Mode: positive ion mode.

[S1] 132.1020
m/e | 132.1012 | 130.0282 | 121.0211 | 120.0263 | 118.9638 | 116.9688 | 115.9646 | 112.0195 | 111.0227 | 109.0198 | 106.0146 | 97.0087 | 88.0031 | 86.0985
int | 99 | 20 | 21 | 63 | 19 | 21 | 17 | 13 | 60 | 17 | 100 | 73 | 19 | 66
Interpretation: The ion is C6H14NO2+. Some main peaks are unassigned, so the spectrum may be mixed. RT = 529 s

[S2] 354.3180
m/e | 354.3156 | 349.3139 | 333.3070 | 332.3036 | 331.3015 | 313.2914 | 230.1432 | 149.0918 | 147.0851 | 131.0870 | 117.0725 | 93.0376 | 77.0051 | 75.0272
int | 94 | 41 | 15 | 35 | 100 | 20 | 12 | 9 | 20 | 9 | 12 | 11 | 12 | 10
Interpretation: Fragments with one fitting formula: 149.0918 C5H13N2O3+. No confident formula. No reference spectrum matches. RT = 529 s

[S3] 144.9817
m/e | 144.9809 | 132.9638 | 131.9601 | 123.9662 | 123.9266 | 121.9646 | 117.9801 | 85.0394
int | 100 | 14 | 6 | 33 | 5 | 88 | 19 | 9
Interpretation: Reads as inorganic or metal-containing ion. RT = 537 s

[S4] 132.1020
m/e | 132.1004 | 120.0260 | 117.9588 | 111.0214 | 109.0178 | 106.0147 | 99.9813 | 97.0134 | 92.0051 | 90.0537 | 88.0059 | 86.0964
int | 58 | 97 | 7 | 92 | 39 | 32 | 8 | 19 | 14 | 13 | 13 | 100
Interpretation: Tentative composition C6H14NO2+. Some main peaks are unassigned, so the spectrum may be mixed. RT = 530 s

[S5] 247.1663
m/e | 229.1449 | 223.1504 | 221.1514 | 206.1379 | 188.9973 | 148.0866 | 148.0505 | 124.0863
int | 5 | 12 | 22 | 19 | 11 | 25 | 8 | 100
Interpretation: Tentative composition C12H19N6+. RT = 525 s.
Peaks: 124.0863 C6H10N3+; 148.0866 C8H10N3+; 221.1514 C10H17N6+

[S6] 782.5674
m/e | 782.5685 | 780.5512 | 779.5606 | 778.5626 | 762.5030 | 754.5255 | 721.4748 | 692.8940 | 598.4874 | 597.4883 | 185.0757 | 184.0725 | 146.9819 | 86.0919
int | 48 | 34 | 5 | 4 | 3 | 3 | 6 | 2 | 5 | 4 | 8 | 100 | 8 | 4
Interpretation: Tentative composition C44H81NO8P+. Likely class: Glycerophospholipids. RT = 540 s.
Peaks: 184.0725 C5H15NO4P+; 597.4883 C39H65O4+; 782.5685 C44H81NO8P+ (precursor)

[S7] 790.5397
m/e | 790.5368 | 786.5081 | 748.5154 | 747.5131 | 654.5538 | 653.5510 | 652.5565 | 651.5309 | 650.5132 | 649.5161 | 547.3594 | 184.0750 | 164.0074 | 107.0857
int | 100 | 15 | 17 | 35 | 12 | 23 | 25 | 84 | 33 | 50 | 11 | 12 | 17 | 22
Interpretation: Tentative composition C45H77NO8P+. Likely class: Glycerophospholipids. RT = 524 s.
Peaks: 107.0857 C8H11+; 184.0750 C12H10NO+; 651.5309 C43H71O4+; 653.5510 C43H73O4+; 790.5368 C45H77NO8P+ (precursor)

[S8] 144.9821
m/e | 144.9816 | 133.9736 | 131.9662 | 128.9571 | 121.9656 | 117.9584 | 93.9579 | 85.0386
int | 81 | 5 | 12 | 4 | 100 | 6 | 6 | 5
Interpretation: Reads as inorganic or metal-containing ion. RT = 536 s

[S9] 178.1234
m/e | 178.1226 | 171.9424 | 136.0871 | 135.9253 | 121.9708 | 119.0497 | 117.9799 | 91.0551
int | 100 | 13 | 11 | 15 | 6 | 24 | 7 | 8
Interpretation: The ion is C11H16NO+. A better scan would help confirm this. RT = 540 s

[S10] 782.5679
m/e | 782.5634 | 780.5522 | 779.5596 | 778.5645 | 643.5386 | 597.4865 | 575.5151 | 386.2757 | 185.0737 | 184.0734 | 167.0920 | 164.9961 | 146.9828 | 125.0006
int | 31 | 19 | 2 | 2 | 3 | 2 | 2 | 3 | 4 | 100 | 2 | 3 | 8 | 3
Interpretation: Tentative composition C44H81NO8P+. Likely class: Glycerophospholipids. RT = 534 s.
Peaks: 184.0734 C5H15NO4P+; 782.5634 C44H81NO8P+ (precursor)

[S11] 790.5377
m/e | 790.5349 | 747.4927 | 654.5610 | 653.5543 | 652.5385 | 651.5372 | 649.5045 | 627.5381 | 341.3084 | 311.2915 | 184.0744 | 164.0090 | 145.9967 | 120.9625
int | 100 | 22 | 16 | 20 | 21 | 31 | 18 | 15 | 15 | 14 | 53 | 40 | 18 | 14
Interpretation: Tentative composition C43H78NNaO8P+. A better scan would help confirm this. RT = 528 s

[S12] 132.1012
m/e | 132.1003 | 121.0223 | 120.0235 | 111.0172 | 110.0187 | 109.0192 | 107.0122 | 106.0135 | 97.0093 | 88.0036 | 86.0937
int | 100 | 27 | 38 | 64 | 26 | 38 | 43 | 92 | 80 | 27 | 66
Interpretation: The ion is C6H14NO2+. Some main peaks are unassigned, so the spectrum may be mixed. RT = 532 s

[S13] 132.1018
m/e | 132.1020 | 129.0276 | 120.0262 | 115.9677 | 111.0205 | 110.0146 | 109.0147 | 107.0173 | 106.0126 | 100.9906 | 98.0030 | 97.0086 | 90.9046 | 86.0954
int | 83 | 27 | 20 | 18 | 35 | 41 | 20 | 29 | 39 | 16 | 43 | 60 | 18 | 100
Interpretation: Likely formula C6H13NO2 ([M+H]+, ion C6H14NO2+). Some main peaks are unassigned, so the spectrum may be mixed. RT = 537 s

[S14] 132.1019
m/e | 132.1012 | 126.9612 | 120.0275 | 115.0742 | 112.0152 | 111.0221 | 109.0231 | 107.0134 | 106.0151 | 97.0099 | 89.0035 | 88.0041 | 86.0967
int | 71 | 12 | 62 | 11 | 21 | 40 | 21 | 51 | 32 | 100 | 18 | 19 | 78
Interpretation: Likely formula C6H13NO2 ([M+H]+, ion C6H14NO2+). Some main peaks are unassigned, so the spectrum may be mixed. RT = 527 s

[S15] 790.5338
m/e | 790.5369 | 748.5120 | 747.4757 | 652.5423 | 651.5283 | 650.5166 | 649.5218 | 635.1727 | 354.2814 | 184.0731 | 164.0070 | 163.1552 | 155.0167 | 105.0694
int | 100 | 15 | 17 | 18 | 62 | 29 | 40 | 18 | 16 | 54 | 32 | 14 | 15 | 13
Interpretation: Tentative composition C43H78NNaO8P+. Likely class: Glycerophospholipids. RT = 525 s.
Peaks: 105.0694 C8H9+; 164.0070 C6H5NaO4+•; 790.5369 C43H78NNaO8P+ (precursor)

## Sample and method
Mass spectrometer: maXis
Run type: pooled QC
Project: CalTech murine model autism study
Repository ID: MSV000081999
